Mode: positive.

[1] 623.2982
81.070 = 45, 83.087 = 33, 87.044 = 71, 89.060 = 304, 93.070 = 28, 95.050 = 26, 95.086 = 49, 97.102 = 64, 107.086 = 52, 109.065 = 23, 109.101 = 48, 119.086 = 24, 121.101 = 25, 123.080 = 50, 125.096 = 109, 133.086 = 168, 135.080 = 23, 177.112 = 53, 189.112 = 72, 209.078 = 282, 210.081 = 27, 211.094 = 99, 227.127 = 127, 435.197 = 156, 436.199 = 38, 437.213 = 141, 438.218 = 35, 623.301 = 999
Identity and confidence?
Low-mass fragments fit 125.096 C8H13O+, 121.101 C9H13+, 119.086 C9H11+, 109.101 C8H13+, 109.065 C7H9O+, 107.086 C8H11+, 97.102 C7H13+, 95.086 C7H11+, 95.050 C6H7O+, 93.070 C7H9+, 89.060 C4H9O2+, 87.044 C4H7O2+, 81.070 C6H9+. Commonly read as 89.060 (polyethylene glycol unit), though other structures fit. Retention 288 s.

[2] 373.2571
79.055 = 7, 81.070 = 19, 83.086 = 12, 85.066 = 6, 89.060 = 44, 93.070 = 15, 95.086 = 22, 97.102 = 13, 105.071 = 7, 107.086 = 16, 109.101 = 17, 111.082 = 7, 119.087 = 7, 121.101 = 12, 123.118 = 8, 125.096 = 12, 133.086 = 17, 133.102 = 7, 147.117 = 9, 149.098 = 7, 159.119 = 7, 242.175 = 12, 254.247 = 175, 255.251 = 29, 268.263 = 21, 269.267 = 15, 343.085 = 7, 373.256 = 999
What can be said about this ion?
The ion is C18H38NaO6+. This ion alone may not settle the call. Retention 289 s.

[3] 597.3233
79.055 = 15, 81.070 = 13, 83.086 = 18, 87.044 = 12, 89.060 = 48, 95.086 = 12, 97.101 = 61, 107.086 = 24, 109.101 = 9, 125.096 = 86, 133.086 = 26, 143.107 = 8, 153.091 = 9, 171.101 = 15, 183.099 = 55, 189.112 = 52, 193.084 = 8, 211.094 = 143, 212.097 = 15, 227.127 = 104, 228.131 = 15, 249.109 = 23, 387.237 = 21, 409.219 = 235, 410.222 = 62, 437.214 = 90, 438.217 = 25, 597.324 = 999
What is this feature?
Best ion formula, uncertain: C29H50NaO11+. Retention 289 s.
Peak formulas, by exact mass: 79.055 = C6H7+ | 81.070 = C6H9+ | 83.086 = C6H11+ | 87.044 = C4H7O2+ | 89.060 = C4H9O2+ | 95.086 = C7H11+ | 97.101 = C7H13+ | 107.086 = C8H11+ | 125.096 = C8H13O+ | 171.101 = C9H15O3+ | 183.099 = C8H16NaO3+ | 189.112 = C9H17O4+ | 211.094 = C9H16NaO4+ | 227.127 = C12H19O4+ | 249.109 = C12H18NaO4+ | 409.219 = C20H34NaO7+ loss of C9H16O4 | 437.214 = C21H34NaO8+ loss of C8H16O3 | 597.324 = C29H50NaO11+ precursor

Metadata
Source given for the study: environmental samples
Acquired on: Q Exactive
Setting: roommates apartment
Material: surface swab
Extract: 50% ethanol swab
Data set: MS Human Habitat Group 4
